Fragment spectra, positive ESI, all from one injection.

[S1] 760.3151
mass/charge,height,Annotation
203.102,100,
213.088,78,
284.123,50,
487.184,45,
486.224,16,
558.221,15,
348.073,14,
488.186,13,
204.105,12,
185.092,12,C8H13N2O3+
136.063,11,C5H6N5+
247.107,11,C13H15N2O3+
274.139,8,
229.155,8,C11H21N2O3+
285.128,8,
214.089,8,
559.228,8,
244.129,7,
439.293,7,
457.158,6,
230.115,6,
238.119,6,C11H16N3O3+
468.209,6,
489.180,5,
758.304,5,
215.140,4,C10H19N2O3+
229.111,4,C12H13N4O+
211.152,4,
349.073,4,
475.167,4,
756.385,4,
757.403,4,
243.131,4,
245.120,4,
372.154,4,
357.139,4,
Assignment: Likely formula C34H45N7O13 ([M+H]+, ion C34H46N7O13+). Confidence 0.81. tR 558 s.
Chance of each structure for C34H45N7O13 [M+H]+: CC(NC(=O)C(CC(=O)O)NC(=O)C1CCCN1C(=O)C(Cc1ccc(O)cc1)NC(=O)C1CCC(=O)N1)C(=O)N1CCCC1C(=O)NC(CO)C(=O)O (in silico): 0.17 | something else: 0.83

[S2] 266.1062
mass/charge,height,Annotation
182.049,100,C6H8N5S+ (loss of C5H8O)
165.021,13,
134.046,12,C5H4N5+
248.097,7,C11H14N5S+ (loss of H2O)
152.054,6,C8H10NS+
194.047,6,C7H8N5S+ (loss of C4H8O)
231.069,6,C11H11N4S+ (loss of H2O + NH3)
206.055,5,
124.075,5,C7H10NO+
205.105,5,
167.022,4,
205.050,4,
183.057,3,
158.064,3,
200.098,3,
223.059,3,
135.030,3,
107.038,3,
108.047,3,
Assignment: [M+H]+ of C11H15N5OS; best candidate, uncertain: CSc1nc(NCC=C(C)CO)c2[nH]cnc2n1. Likely class: Imidazopyrimidines. Confidence 0.70. tR 560 s.
Chance of each structure for C11H15N5OS [M+H]+: CSc1nc(NCC=C(C)CO)c2[nH]cnc2n1: 0.70 | something else: 0.30

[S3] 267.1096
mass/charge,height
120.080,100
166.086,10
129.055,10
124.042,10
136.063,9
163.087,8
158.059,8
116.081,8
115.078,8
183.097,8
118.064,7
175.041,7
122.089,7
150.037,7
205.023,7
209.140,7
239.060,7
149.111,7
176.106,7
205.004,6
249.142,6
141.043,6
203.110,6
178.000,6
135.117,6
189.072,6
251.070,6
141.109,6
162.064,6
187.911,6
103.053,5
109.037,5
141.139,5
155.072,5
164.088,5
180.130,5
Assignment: Fragments with one fitting formula: 141.139 C8H17N2+. Ranked ion formulas (unconfirmed): C11H15N4O4+, score 0.39. tR 566 s.

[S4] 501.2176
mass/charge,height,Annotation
197.128,100,C10H17N2O2+
241.082,73,C10H13N2O5+
259.093,43,C10H15N2O6+
102.055,36,C4H8NO2+
148.059,22,
243.089,22,
198.130,19,
130.049,17,
245.113,15,C10H17N2O5+
181.133,15,C10H17N2O+
120.079,14,
225.122,13,C11H17N2O3+
131.050,12,C9H7O+
277.097,11,C5H17N4O9+
212.117,11,C13H14N3+
213.084,11,C4H13N4O6+
195.079,11,C14H11O+
254.098,8,
183.116,8,C14H15+
154.085,8,
197.095,8,C14H13O+
229.157,7,
150.072,7,
366.145,7,C20H20N3O4+
350.176,6,
213.055,6,C13H9O3+
360.196,6,
203.190,6,
295.143,6,
321.211,6,
356.094,6,C15H18NO9+
240.112,6,C14H14N3O+
203.130,5,
241.120,5,
209.135,5,
280.140,5,C11H22NO7+
Assignment: Likely formula C21H32N4O10 ([M+H]+, ion C21H33N4O10+). A better scan would help confirm this. Confidence 0.80. tR 572 s.
Chance of each structure for C21H32N4O10 [M+H]+: CC(C)CC(NC(=O)C1CCC(=O)N1)C(=O)NC(CCC(=O)O)C(=O)NC(CCC(=O)O)C(=O)O (in silico): 0.06 | CCC(C)C(NC(=O)C1CCC(=O)N1)C(=O)NC(CCC(=O)O)C(=O)NC(CCC(=O)O)C(=O)O (in silico): 0.05 | something else: 0.89

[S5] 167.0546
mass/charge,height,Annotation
151.023,100,C4H7O6+ (loss of CH4)
133.013,62,C4H5O5+ (loss of CH6O)
167.058,20,
134.017,19,
150.045,14,
149.046,14,C5H9O5+ (loss of H2O)
125.067,13,
103.057,11,
152.024,11,
121.081,11,
97.076,8,
124.065,8,
153.017,7,
115.003,7,C4H3O4+ (loss of CH8O2)
120.084,7,
95.049,7,
165.026,7,
120.044,6,
Assignment: Likely formula C5H10O6 ([M+H]+, ion C5H11O6+). A better scan would help confirm this. Confidence 0.75. tR 573 s.

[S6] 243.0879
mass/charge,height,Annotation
216.077,100,C11H10N3O2+ (loss of HCN)
172.085,99,
198.065,97,C11H8N3O+ (loss of CH3NO)
243.087,61,precursor
199.074,26,
145.077,25,C9H9N2+ (loss of C3H2N2O2)
198.104,17,
170.070,17,C10H8N3+ (loss of C2H3NO2)
200.085,16,
197.125,15,
173.092,14,
120.083,13,
154.072,12,
157.078,11,C10H9N2+ (loss of C2H2N2O2)
225.086,11,
103.052,11,
171.091,10,C11H11N2+ (loss of CN2O2)
217.080,9,
196.098,9,
241.108,9,
106.067,7,C7H8N+
134.055,7,
227.052,7,
113.037,7,C9H5+
152.072,7,
103.036,6,
151.109,5,
152.104,5,
143.063,5,
141.069,5,
124.074,5,
136.076,5,
141.151,5,
130.067,5,C9H8N+
169.136,5,
153.097,5,
Assignment: [M+H]+ of C12H10N4O2, probably lumichrome, Cc1cc2nc3[nH]c(=O)[nH]c(=O)c3nc2cc1C. Likely class: Pteridines and derivatives. Confidence 0.89. tR 574 s.
Chance of each structure for C12H10N4O2 [M+H]+: lumichrome, Cc1cc2nc3[nH]c(=O)[nH]c(=O)c3nc2cc1C: 0.89 | something else: 0.11

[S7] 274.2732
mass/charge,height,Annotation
274.274,100,precursor
256.262,16,C16H34NO+ (loss of H2O)
106.088,6,C4H12NO2+
212.238,4,C14H30N+ (loss of C2H6O2)
102.091,3,C5H12NO+
257.267,3,
230.242,2,
149.025,1,
231.253,1,
114.092,1,C6H12NO+
128.109,1,
107.089,1,
153.099,1,
258.272,1,
138.093,1,
230.073,1,
102.115,1,
125.070,1,
96.045,1,
259.169,1,
194.048,1,
185.106,1,
143.087,1,
110.095,1,
255.987,1,
115.053,1,
150.028,1,
166.995,1,
201.102,1,
159.093,1,
Assignment: Tentatively Lauryldiethanolamine, CCCCCCCCCCCCN(CCO)CCO or a related isomer (C16H35NO2, [M+H]+). Confidence 0.65. tR 578 s.
Chance of each structure: Lauryldiethanolamine, CCCCCCCCCCCCN(CCO)CCO as [M+H]+: 0.49 | Palmitic acid, CCCCCCCCCCCCCCCC(=O)O as [M+NH4]+: 0.03 | something else: 0.48

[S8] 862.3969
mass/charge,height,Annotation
263.140,100,
326.173,62,
372.155,40,
471.225,33,
197.128,25,C10H17N2O2+
443.228,23,
169.135,22,C9H17N2O+
600.268,22,
264.142,20,
444.230,14,
298.175,13,
374.174,11,
392.190,10,
327.170,9,
472.227,9,
373.156,8,
588.304,7,
166.084,6,
589.305,5,
229.154,5,C11H21N2O3+
209.098,5,
229.115,4,C5H17N4O6+
247.111,4,
181.096,3,
601.262,3,
244.129,3,
385.141,3,
Assignment: Likely formula C43H55N7O12 ([M+H]+, ion C43H56N7O12+). Confidence 0.79. tR 587 s.

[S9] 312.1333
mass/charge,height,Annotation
295.107,100,C17H15N2O3+ (loss of NH3)
156.080,40,C11H10N+
146.056,20,C4H8N3O3+
188.075,19,
296.107,18,
195.091,13,C13H11N2+
194.101,12,
170.097,11,C12H12N+
214.084,11,C13H12NO2+ (loss of C4H6N2O)
168.080,11,C12H10N+
129.071,10,C10H9+
118.069,10,
192.074,9,
285.031,8,
179.104,8,
180.044,8,
241.095,8,C14H13N2O2+ (loss of C3H5NO)
152.074,8,
222.098,8,
148.079,7,
240.104,7,C15H14NO2+ (loss of C2H4N2O)
153.080,7,
207.084,7,
223.089,7,
268.301,7,
251.115,7,C16H15N2O+ (loss of CH3NO2)
249.102,6,C16H13N2O+ (loss of CH5NO2)
220.087,6,C14H10N3+ (loss of C3H8O3)
105.066,6,C3H9N2O2+
264.087,6,
267.108,6,
265.108,6,
157.054,5,
156.137,5,
242.033,5,
204.074,5,
Assignment: The ion is C17H18N3O3+. A better scan would help confirm this. Confidence 0.94. tR 603 s.

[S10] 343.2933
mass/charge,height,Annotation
240.233,100,C15H30NO+
241.238,25,
141.102,18,C7H13N2O+
113.030,9,
142.108,6,
199.036,6,
297.152,6,
183.120,6,
169.095,6,
111.085,5,
124.078,5,
201.117,5,
150.130,5,C10H16N+
237.078,5,
242.232,4,
168.070,4,
182.127,4,
255.034,4,
341.290,4,
133.065,4,
140.102,4,
175.120,4,
151.074,4,
218.155,4,
181.135,4,
215.130,4,
296.095,4,
183.175,3,
225.158,3,
291.213,3,
171.006,3,
183.203,3,
211.103,3,
284.247,3,
297.264,3,
154.052,3,
Assignment: Best ion formula, uncertain: C19H39N2O3+. Confidence 0.79. tR 610 s.

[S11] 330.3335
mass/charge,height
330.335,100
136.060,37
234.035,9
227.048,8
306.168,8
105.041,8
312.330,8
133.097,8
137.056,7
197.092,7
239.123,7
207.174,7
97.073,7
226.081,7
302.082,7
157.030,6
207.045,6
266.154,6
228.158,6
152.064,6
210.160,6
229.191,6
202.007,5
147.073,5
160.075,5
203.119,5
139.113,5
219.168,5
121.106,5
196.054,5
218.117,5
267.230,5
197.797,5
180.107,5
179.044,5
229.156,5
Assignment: Best ion formula, uncertain: C20H44NO2+. A better scan would help confirm this. tR 611 s.

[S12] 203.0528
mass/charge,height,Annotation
186.049,100,
185.042,70,C12H9S+ (loss of H2O)
203.055,15,precursor
187.052,12,
184.033,9,
97.013,7,
171.025,6,C11H7S+ (loss of CH4O)
153.069,6,C12H9+ (loss of H2OS)
109.015,5,
125.009,5,
188.055,4,
128.060,4,
110.014,3,
158.124,3,
126.013,3,
Assignment: [M+H]+ of C12H10OS; best candidate, uncertain: Diphenylsulfoxide, [O-][S+](c1ccccc1)c1ccccc1. Likely class: Benzene and substituted derivatives. Confidence 0.68. tR 613 s.
Chance of each structure for C12H10OS [M+H]+: Diphenylsulfoxide, [O-][S+](c1ccccc1)c1ccccc1: 0.68 | something else: 0.32

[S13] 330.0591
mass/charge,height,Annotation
136.062,100,
105.038,10,
223.024,8,C4H8N4O5P+
184.062,8,
165.088,7,
121.105,7,
234.122,7,
222.040,6,
277.209,6,
116.066,6,
299.074,6,
120.076,6,
268.296,6,
310.314,6,
166.032,6,
187.092,6,
169.124,6,
131.052,5,
260.051,5,C7H11N5O4P+ (loss of C3H2O2)
133.100,5,
137.055,5,
281.103,5,
235.108,5,
220.040,5,
179.145,5,
168.067,5,
130.055,5,
158.122,5,
169.092,5,
148.003,5,
147.077,5,
149.052,5,
183.092,5,
246.008,5,
235.175,5,
266.219,5,
Assignment: Best ion formula, uncertain: C10H13N5O6P+. Confidence 0.69. tR 622 s.

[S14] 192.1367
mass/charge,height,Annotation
119.050,100,C8H7O+ (loss of C4H11N)
96.090,11,
162.055,11,
174.957,10,
107.084,9,C8H11+ (loss of C4H7NO)
133.048,8,
144.037,7,
158.074,7,
95.047,6,
135.039,6,
138.094,6,
114.944,6,
105.069,6,C8H9+ (loss of C4H9NO)
109.064,6,C7H9O+ (loss of C5H9N)
148.039,6,
171.013,5,
120.053,5,
Assignment: Best ion formula, uncertain: C12H18NO+. Likely class: Benzene and substituted derivatives. Confidence 0.79. tR 623 s.

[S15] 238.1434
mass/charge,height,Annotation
178.123,100,C11H16NO+ (loss of C2H4O2)
136.114,27,
148.074,20,C9H10NO+ (loss of C4H10O2)
238.142,17,precursor
109.063,10,
179.129,7,
220.014,7,
137.094,5,
121.089,5,
137.115,5,
150.127,5,C10H16N+ (loss of C3H4O3)
119.085,5,C9H11+
134.091,4,
124.115,4,
137.072,4,
150.053,3,
176.032,3,
180.133,3,
Assignment: Likely formula C13H19NO3 ([M+H]+, ion C13H20NO3+). A better scan would help confirm this. Confidence 0.81. tR 632 s.

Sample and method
Species named by the depositors: Colostethus panamansis
Acquired on: maXis
This injection: medium: R2A broth; setting: dorsal skin; extract: ethyl acetate
Dataset: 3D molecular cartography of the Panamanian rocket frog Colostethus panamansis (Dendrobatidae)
